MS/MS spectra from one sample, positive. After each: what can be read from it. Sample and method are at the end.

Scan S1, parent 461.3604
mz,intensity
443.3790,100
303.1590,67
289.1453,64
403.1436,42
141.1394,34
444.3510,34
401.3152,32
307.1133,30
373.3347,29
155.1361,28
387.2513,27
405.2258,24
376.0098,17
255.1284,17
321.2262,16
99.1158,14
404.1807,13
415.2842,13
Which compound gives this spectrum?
Tentative composition C29H49O4+. A better scan would help confirm this. Some main peaks are unassigned, so the spectrum may be mixed. tR 88.1 min.

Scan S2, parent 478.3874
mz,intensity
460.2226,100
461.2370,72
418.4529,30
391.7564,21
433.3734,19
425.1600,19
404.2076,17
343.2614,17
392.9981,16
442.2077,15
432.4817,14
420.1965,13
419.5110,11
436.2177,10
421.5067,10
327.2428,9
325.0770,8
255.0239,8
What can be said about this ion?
Tentative composition C29H52NO4+. Some main peaks are unassigned, so the spectrum may be mixed. tR 87.8 min.

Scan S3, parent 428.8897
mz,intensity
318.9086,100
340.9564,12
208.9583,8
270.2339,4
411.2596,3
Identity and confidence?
The ion is C9H16Cl6O4P+. A better scan would help confirm this. Some main peaks are unassigned, so the spectrum may be mixed. tR 88.2 min.

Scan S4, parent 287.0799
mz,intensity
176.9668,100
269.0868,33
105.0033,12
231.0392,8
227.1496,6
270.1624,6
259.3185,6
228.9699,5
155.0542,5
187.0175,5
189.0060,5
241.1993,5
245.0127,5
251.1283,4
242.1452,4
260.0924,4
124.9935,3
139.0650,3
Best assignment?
Tentative composition C9H21O6P2+. A better scan would help confirm this. Some main peaks are unassigned, so the spectrum may be mixed. tR 88.0 min.

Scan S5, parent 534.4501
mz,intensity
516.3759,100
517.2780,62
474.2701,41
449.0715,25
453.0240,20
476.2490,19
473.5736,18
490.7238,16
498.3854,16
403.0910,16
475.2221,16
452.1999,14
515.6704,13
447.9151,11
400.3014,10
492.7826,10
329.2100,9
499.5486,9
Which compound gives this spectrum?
Tentative composition C33H60NO4+. A better scan would help confirm this. Some main peaks are unassigned, so the spectrum may be mixed. tR 88.4 min.

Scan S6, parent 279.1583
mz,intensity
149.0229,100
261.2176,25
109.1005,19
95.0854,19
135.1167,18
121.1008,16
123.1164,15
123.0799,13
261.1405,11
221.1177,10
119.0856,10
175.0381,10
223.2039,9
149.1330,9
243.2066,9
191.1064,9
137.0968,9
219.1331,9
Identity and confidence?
C16H23O4+; most likely C16H22O4 as [M+H]+. No structure assigned. Class: Benzene and substituted derivatives. (p = 0.86). tR 87.9 min.
Fragment ions: 95.0854 C7H11+ (C9H12O4 lost); 109.1005 C8H13+ (C8H10O4 lost); 119.0856 C9H11+ (C7H12O4 lost); 121.1008 C9H13+ (C7H10O4 lost); 123.0799 C8H11O+ (C8H12O3 lost); 123.1164 C9H15+ (C7H8O4 lost); 135.1167 C10H15+ (C6H8O4 lost); 137.0968 C9H13O+ (C7H10O3 lost); 149.0229 C8H5O3+ (C8H18O lost); 149.1330 C11H17+ (C5H6O4 lost); 191.1064 C12H15O2+ (C4H8O2 lost); 221.1177 C13H17O3+ (C3H6O lost)

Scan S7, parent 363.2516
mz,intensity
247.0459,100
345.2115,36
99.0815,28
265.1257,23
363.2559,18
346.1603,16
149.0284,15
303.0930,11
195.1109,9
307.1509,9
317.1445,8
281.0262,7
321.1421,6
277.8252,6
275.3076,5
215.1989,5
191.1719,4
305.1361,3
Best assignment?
Tentative composition C22H35O4+. A better scan would help confirm this. Some main peaks are unassigned, so the spectrum may be mixed. tR 88.2 min.

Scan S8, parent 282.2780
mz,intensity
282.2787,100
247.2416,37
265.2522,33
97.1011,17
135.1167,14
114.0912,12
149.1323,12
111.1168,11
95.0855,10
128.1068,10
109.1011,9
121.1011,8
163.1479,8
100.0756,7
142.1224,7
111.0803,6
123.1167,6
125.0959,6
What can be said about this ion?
A weak lead: FA 18:1 amide, C18H35NO, [M+H]+. (p = 0.50). tR 87.8 min.
Fragment ions: 95.0855 C7H11+ (C11H25NO lost); 97.1011 C7H13+ (C11H23NO lost); 100.0756 C5H10NO+ (C13H26 lost); 109.1011 C8H13+ (C10H23NO lost); 111.0803 C7H11O+ (C11H25N lost); 111.1168 C8H15+ (C10H21NO lost); 114.0912 C6H12NO+ (C12H24 lost); 121.1011 C9H13+ (C9H23NO lost); 123.1167 C9H15+ (C9H21NO lost); 125.0959 C8H13O+ (C10H23N lost); 128.1068 C7H14NO+ (C11H22 lost); 135.1167 C10H15+ (C8H21NO lost); 142.1224 C8H16NO+ (C10H20 lost); 149.1323 C11H17+ (C7H19NO lost); 247.2416 C18H31+ (H2O + NH3 lost); 265.2522 C18H33O+ (NH3 lost); 282.2787 C18H36NO+ (precursor)

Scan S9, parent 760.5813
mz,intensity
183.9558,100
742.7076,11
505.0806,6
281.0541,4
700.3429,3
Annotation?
Tentative composition C42H83NO8P+. Class: Glycerophospholipids. (p = 0.90). tR 87.7 min.

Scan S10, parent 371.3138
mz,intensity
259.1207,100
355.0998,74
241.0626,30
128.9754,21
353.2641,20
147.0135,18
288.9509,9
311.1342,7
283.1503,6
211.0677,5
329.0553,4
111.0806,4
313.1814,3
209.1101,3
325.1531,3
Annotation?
The ion is C22H43O4+. A better scan would help confirm this. Some main peaks are unassigned, so the spectrum may be mixed. tR 88.1 min.

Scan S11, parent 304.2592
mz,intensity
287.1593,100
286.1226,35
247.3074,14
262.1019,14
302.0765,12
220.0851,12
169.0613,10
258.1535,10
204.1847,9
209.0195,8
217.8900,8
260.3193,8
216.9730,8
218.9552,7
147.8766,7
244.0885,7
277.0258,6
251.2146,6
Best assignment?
The ion is C18H35NNaO+. Another ion of the same compound would help confirm this. tR 87.6 min.

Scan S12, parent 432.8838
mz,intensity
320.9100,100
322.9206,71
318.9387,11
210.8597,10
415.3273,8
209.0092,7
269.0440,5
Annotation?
Likely inorganic or metal-containing ion. A better scan would help confirm this. (p = 0.78). tR 88.4 min.

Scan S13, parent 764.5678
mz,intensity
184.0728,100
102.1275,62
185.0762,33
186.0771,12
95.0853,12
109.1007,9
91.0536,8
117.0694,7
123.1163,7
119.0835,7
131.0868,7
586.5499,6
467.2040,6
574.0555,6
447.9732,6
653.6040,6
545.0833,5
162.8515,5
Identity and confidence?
Small ions: 123.1163 C9H15+, 117.0694 C9H9+, 109.1007 C8H13+, 102.1275 C6H16N+, 95.0853 C7H11+, 91.0536 C7H7+. tR 87.6 min.

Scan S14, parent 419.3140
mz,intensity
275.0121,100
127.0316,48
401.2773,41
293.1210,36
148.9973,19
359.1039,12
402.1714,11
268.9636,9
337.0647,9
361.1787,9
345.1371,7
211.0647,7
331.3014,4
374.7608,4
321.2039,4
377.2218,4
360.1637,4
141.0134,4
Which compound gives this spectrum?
Tentative composition C26H43O4+. A better scan would help confirm this. Some main peaks are unassigned, so the spectrum may be mixed. tR 88.4 min.

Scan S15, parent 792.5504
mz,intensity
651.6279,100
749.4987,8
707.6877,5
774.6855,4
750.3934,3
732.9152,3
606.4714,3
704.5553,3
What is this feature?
Tentative composition C45H79NO8P+. Some main peaks are unassigned, so the spectrum may be mixed. tR 87.7 min.

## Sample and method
Organism or sample type: Mus musculus
Instrument: LTQ Orbitrap Velos
This injection: strain: C57BL/6J; material: brain cortex; treatment: West Nile virus E218A mutant; extract: MPLEx chloroform/methanol, lipid phase; time: 4 days; method: LC-MS/MS lipidomics, positive mode, C18 150 mm
Study: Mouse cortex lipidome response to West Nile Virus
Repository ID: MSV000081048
